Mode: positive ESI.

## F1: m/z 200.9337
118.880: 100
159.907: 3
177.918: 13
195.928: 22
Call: Reads as inorganic or metal-containing ion. (p = 0.80). Retention 39 s.

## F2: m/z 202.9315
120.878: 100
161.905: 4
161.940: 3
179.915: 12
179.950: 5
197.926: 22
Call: Reads as inorganic or metal-containing ion. (p = 0.80). Retention 39 s.

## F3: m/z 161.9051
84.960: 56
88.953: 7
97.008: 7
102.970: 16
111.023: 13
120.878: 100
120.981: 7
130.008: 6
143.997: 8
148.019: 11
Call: Reads as inorganic or metal-containing ion. (p = 0.80). Retention 42 s.

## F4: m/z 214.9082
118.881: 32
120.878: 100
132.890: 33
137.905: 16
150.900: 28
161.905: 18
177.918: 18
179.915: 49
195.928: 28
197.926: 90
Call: Reads as inorganic or metal-containing ion. (p = 0.65). Retention 43 s.

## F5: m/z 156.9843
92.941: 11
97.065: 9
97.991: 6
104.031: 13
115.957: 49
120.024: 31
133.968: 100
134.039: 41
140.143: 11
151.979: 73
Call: Reads as inorganic or metal-containing ion. (p = 0.80). Retention 44 s.

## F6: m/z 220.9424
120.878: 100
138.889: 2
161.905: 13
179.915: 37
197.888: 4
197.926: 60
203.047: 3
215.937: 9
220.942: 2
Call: Reads as inorganic or metal-containing ion. (p = 0.80). Retention 44 s.

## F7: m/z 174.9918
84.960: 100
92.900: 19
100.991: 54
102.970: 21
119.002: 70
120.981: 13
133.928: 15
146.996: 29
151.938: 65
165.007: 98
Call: Probably not a sample metabolite as such: calcium adduct ion, CaC4H7O5+. (p = 0.83). Retention 54 s.

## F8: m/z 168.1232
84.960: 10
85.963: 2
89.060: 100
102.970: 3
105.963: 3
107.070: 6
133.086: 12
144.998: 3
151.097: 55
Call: [M+NH4]+ of C6H14O4, probably Triethylene glycol, OCCOCCOCCO. Class: Organooxygen compounds. (p = 0.81). Retention 60 s.
Assigned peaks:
151.097 C6H15O4+ loss of NH3
133.086 C6H13O3+ loss of H2O + NH3
107.070 C4H11O3+ from *OCCOCCO
89.060 C4H9O2+ from *CCOCCO
Possible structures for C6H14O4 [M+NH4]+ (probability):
Triethylene glycol, OCCOCCOCCO 0.81
other 0.19

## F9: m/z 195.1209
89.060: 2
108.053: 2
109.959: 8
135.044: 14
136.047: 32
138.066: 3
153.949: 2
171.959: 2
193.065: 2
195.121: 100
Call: The ion is C11H16NO2+. The selected precursor is its M+1 isotope peak. Retention 65 s.

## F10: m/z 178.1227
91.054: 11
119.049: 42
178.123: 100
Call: The ion is C11H16NO+. (p = 1.00). Retention 68 s.
Assigned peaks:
178.123 C11H16NO+ (precursor)
119.049 C8H7O+ loss of C3H9N
91.054 C7H7+ loss of C4H9NO

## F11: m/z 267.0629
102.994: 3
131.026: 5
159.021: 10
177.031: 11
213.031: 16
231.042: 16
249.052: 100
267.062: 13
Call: [M+H]+ of C9H15O7P; best candidate, uncertain: 3-[bis(2-carboxyethyl)phosphoryl]propanoic acid, O=C(O)CCP(=O)(CCC(=O)O)CCC(=O)O. Class: Carboxylic acids and derivatives. (p = 0.55). Retention 105 s.
Assigned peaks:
267.062 C9H16O7P+ (precursor)
249.052 C9H14O6P+ loss of H2O
231.042 C9H12O5P+ loss of 2 H2O
213.031 C9H10O4P+ loss of 3 H2O
177.031 C6H10O4P+ loss of C3H6O3
159.021 C6H8O3P+ loss of C3H8O4
Possible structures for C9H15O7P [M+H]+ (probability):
3-[bis(2-carboxyethyl)phosphoryl]propanoic acid, O=C(O)CCP(=O)(CCC(=O)O)CCC(=O)O 0.55
other 0.45

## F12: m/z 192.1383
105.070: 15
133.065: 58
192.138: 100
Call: The ion is C12H18NO+. (p = 1.00). Retention 108 s.
Assigned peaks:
192.138 C12H18NO+ (precursor)
133.065 C9H9O+ loss of C3H9N
105.070 C8H9+ loss of C4H9NO
Possible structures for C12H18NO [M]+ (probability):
trimethyl-[2-(4-methylphenyl)-2-oxoethyl]azanium, Cc1ccc(C(=O)C[N+](C)(C)C)cc1 0.39
other 0.61

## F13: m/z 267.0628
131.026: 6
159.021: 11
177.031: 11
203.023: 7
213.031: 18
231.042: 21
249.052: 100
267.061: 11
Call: [M+H]+ of C9H15O7P; best candidate, uncertain: 3-[bis(2-carboxyethyl)phosphoryl]propanoic acid, O=C(O)CCP(=O)(CCC(=O)O)CCC(=O)O. Class: Carboxylic acids and derivatives. (p = 0.53). Retention 141 s.
Assigned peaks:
267.061 C9H16O7P+ (precursor)
249.052 C9H14O6P+ loss of H2O
231.042 C9H12O5P+ loss of 2 H2O
213.031 C9H10O4P+ loss of 3 H2O
177.031 C6H10O4P+ loss of C3H6O3
159.021 C6H8O3P+ loss of C3H8O4
Possible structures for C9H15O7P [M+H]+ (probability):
3-[bis(2-carboxyethyl)phosphoryl]propanoic acid, O=C(O)CCP(=O)(CCC(=O)O)CCC(=O)O 0.53
other 0.47

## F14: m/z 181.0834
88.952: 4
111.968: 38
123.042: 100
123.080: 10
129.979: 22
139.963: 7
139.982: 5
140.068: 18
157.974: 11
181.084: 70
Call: Ion formula probably C8H14NaO3+. (p = 0.63). Retention 145 s.
Assigned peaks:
181.084 C8H14NaO3+ (precursor)
123.042 C5H8NaO2+ loss of C3H6O
Possible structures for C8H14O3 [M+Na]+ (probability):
1-hydroxypropyl 2-methylbut-2-enoate, CC=C(C)C(=O)OC(O)CC 0.33
1-hydroxypropyl 3-methylbut-2-enoate, CCC(O)OC(=O)C=C(C)C 0.17
other 0.50

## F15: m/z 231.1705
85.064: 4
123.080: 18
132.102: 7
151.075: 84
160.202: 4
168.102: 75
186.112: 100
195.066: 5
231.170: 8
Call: Ion formula probably C11H23N2O3+. (p = 0.85). Retention 162 s.
Assigned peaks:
231.170 C11H23N2O3+ (precursor)
186.112 C9H16NO3+ loss of C2H7N
168.102 C9H14NO2+ loss of C2H9NO
132.102 C6H14NO2+ loss of C5H9NO

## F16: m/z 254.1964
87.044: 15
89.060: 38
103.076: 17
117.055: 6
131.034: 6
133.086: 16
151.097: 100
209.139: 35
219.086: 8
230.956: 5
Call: Ion formula probably C11H28NO5+. Class: Organooxygen compounds. (p = 0.69). Retention 165 s.
Assigned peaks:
209.139 C9H21O5+ loss of C2H7N
151.097 C6H15O4+ loss of C5H13NO
133.086 C6H13O3+ loss of C5H15NO2
117.055 C5H9O3+ loss of C6H19NO2
103.076 C5H11O2+ loss of C6H17NO3
89.060 C4H9O2+ loss of C7H19NO3
87.044 C4H7O2+ loss of C7H21NO3

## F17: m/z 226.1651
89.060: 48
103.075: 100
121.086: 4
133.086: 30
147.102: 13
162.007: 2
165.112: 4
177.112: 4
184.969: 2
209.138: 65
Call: [M+NH4]+ of C9H20O5, probably COCCOCCOCCOCCO. Class: Organooxygen compounds. (p = 0.81). Retention 165 s.
Assigned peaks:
209.138 C9H21O5+ loss of NH3
177.112 C8H17O4+ loss of CH7NO
165.112 C7H17O4+ loss of C2H7NO
147.102 C7H15O3+ from *CCOCCOCCOC
133.086 C6H13O3+ loss of C3H11NO2
121.086 C5H13O3+ loss of C4H11NO2
103.075 C5H11O2+ from *CCOCCOC
89.060 C4H9O2+ loss of C5H15NO3
Possible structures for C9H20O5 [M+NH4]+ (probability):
COCCOCCOCCOCCO 0.81
other 0.19

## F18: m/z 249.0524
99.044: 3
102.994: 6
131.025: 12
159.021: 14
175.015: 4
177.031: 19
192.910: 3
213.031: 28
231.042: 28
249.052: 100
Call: Probably not a sample metabolite as such: calcium adduct ion, CaC7H15NO6+. (p = 0.61). Retention 168 s.

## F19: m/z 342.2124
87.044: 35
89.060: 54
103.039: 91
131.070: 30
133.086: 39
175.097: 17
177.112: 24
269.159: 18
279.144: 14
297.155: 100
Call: Tentatively CCOC(=O)COCCOCCOCCOCCOCCO or a related isomer (C14H28O8, [M+NH4]+). (p = 0.51). Retention 178 s.
Assigned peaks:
297.155 C12H25O8+ loss of C2H7N
279.144 C12H23O7+ loss of C2H9NO
269.159 C11H25O7+ loss of C3H7NO
177.112 C8H17O4+ loss of C6H15NO4
175.097 C8H15O4+ loss of C6H17NO4
133.086 C6H13O3+
131.070 C6H11O3+
103.039 C4H7O3+
89.060 C4H9O2+
87.044 C4H7O2+
Possible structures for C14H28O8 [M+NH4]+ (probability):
CCOC(=O)COCCOCCOCCOCCOCCO 0.42
other 0.58

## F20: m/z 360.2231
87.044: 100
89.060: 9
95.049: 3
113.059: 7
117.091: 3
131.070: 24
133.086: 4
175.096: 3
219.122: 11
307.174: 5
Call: Ion formula probably C14H34NO9+. Another ion of the same compound would help confirm this. (p = 0.60). Retention 179 s.
Assigned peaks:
307.174 C14H27O7+ loss of 2 H2O + NH3
131.070 C6H11O3+
113.059 C6H9O2+
89.060 C4H9O2+
87.044 C4H7O2+

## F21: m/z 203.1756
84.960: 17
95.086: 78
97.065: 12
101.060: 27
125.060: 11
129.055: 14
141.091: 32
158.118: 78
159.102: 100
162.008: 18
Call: Mass differences fit C2H7N to 158.118. Low-mass fragments fit 158.118 C8H16NO2+, 101.060 C5H9O2+, 95.086 C7H11+. Retention 182 s.

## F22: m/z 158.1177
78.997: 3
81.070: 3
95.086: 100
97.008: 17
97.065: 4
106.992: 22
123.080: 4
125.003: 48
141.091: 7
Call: Ion formula probably C8H16NO2+. Possibly formed in the source. (p = 0.84). Retention 188 s.
Assigned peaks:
141.091 C8H13O2+ loss of NH3
95.086 C7H11+ loss of CH5NO2

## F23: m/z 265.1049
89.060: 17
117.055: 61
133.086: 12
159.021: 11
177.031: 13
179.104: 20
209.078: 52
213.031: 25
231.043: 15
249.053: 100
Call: Mass differences fit C3H2O3 to 179.104. Low-mass fragments fit 133.086 C6H13O3+, 117.055 C5H9O3+, 89.060 C4H9O2+. Possible markers: 89.060 (polyethylene glycol unit). Retention 205 s.

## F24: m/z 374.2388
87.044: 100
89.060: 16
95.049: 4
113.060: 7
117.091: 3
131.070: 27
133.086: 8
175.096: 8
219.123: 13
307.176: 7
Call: Ion formula probably C15H36NO9+. (p = 0.66). Retention 208 s.
Assigned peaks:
307.176 C14H27O7+ loss of CH9NO2
175.096 C8H15O4+ loss of C7H21NO5
133.086 C6H13O3+
131.070 C6H11O3+
113.060 C6H9O2+
89.060 C4H9O2+
87.044 C4H7O2+
Possible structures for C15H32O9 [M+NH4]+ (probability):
COC(O)COCCOCCOCCOCCOCCOCCO 0.41
other 0.59

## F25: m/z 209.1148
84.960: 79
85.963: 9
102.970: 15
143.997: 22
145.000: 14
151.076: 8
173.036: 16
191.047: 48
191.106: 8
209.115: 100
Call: Low-mass fragments fit 151.076 C9H11O2+. Retention 216 s.

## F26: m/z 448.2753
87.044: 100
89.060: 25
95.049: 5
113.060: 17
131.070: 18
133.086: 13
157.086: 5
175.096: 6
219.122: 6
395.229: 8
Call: Ion formula probably C18H42NO11+. (p = 0.66). Retention 218 s.
Assigned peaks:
395.229 C18H35O9+ loss of 2 H2O + NH3
219.122 C10H19O5+
175.096 C8H15O4+
157.086 C8H13O3+
133.086 C6H13O3+
131.070 C6H11O3+
113.060 C6H9O2+
95.049 C6H7O+
89.060 C4H9O2+
87.044 C4H7O2+

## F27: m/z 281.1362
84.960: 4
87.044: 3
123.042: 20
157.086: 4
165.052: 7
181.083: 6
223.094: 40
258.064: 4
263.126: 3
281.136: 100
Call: Ion C13H22NaO5+, likely [M+Na]+ of C13H22O5; structure open. (p = 0.75). Retention 227 s.
Assigned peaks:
281.136 C13H22NaO5+ (precursor)
263.126 C13H20NaO4+ loss of H2O
223.094 C10H16NaO4+ loss of C3H6O
181.083 C8H14NaO3+ loss of C5H8O2
165.052 C7H10NaO3+ loss of C6H12O2
157.086 C8H13O3+ loss of C5H9NaO2
123.042 C5H8NaO2+ loss of C8H14O3
87.044 C4H7O2+ loss of C9H15NaO3

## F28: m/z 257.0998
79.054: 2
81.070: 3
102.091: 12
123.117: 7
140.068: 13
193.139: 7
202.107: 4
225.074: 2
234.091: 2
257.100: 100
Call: Mass differences fit CH4O to 225.074. Low-mass fragments fit 102.091 C5H12NO+, 81.070 C6H9+, 79.054 C6H7+. Retention 231 s.

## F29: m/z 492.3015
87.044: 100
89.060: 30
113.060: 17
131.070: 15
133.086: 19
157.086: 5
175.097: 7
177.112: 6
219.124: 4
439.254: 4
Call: Tentatively OCCOCCOCCOCCOCCOOCCOCCOCCOCCOCCO or a related isomer (C20H42O12, [M+NH4]+). Class: Organooxygen compounds. (p = 0.52). Retention 232 s.
Assigned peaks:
177.112 C8H17O4+
175.097 C8H15O4+
157.086 C8H13O3+
133.086 C6H13O3+
131.070 C6H11O3+
113.060 C6H9O2+
89.060 C4H9O2+
87.044 C4H7O2+
Possible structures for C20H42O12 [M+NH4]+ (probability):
OCCOCCOCCOCCOCCOOCCOCCOCCOCCOCCO 0.20
other 0.80

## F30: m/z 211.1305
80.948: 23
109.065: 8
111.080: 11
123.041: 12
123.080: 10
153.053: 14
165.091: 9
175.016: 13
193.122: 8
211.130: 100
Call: Not annotated. Retention 242 s.

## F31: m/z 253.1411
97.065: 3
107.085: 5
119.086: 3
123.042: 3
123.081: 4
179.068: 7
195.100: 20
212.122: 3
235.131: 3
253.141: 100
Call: Ion formula probably C12H22NaO4+. (p = 0.73). Retention 249 s.
Assigned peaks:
253.141 C12H22NaO4+ (precursor)
235.131 C12H20NaO3+ loss of H2O
195.100 C9H16NaO3+ loss of C3H6O
179.068 C8H12NaO3+ loss of C4H10O
123.042 C5H8NaO2+ loss of C7H14O2
119.086 C9H11+ loss of C3H11NaO4
107.085 C8H11+ loss of C4H11NaO4
97.065 C6H9O+ loss of C6H13NaO3

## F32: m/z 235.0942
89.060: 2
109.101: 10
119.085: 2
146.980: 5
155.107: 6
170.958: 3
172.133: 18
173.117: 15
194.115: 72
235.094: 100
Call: Low-mass fragments fit 155.107 C9H15O2+, 109.101 C8H13+. Retention 252 s.

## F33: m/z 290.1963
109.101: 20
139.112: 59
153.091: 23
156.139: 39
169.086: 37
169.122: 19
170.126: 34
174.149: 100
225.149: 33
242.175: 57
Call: Ion formula probably C14H28NO5+. (p = 0.82). Retention 270 s.
Assigned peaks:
242.175 C13H24NO3+ loss of CH4O2
225.149 C13H21O3+ loss of CH7NO2
174.149 C9H20NO2+ loss of C5H8O3
169.122 C10H17O2+ loss of C4H11NO3
156.139 C9H18NO+ loss of C5H10O4
153.091 C9H13O2+ loss of C5H15NO3
139.112 C9H15O+ loss of C5H13NO4
109.101 C8H13+ loss of C6H15NO5

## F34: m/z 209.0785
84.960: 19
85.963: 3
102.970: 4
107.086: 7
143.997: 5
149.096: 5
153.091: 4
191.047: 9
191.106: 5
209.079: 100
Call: Ion formula probably C9H14NaO4+. This spectrum alone may not be enough to confirm it. Retention 282 s.

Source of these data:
MS platform: Q Exactive
Run type: blank
Study: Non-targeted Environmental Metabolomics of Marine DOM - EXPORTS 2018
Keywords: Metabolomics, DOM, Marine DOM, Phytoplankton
